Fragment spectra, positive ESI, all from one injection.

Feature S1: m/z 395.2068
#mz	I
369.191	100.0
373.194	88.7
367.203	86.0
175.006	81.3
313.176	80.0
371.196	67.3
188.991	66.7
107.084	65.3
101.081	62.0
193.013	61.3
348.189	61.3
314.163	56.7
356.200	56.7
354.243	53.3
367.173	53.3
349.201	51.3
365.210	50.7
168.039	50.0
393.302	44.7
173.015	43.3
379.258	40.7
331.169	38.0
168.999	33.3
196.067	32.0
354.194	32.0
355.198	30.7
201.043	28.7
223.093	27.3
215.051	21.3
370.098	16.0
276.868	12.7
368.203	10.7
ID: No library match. Formula: undetermined. Precursor loses C2H4 to 367.173, CH2O2 to 349.201. Eluted at 458 s.

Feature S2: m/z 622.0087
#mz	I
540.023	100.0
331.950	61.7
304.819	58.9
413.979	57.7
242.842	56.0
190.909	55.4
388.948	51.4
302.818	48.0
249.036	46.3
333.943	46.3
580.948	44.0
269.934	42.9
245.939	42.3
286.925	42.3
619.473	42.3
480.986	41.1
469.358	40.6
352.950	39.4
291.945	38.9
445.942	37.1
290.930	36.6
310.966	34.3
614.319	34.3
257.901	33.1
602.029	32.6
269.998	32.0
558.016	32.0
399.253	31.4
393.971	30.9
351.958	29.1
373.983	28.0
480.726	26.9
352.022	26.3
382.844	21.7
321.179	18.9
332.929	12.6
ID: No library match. Formula: undetermined. Precursor loses C2H8NO4P to 480.986. Eluted at 518 s.

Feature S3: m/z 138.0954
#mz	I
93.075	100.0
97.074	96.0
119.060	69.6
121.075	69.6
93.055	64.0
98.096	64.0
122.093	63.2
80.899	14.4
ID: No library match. Formula: undetermined. Eluted at 596 s.

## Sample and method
Sample origin: Homo sapiens
Acquired on: maXis
Study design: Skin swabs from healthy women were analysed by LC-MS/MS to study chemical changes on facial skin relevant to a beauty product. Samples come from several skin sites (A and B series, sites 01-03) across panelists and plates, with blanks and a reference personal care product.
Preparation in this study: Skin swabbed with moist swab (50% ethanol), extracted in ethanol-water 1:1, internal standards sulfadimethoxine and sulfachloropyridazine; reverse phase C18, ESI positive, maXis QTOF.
Sample metadata: extract: ethanol-water 1:1; material: facial skin swab; clinical group: healthy; method: C18 reverse phase, ESI positive, maXis
Data set: Shiseido skin samples
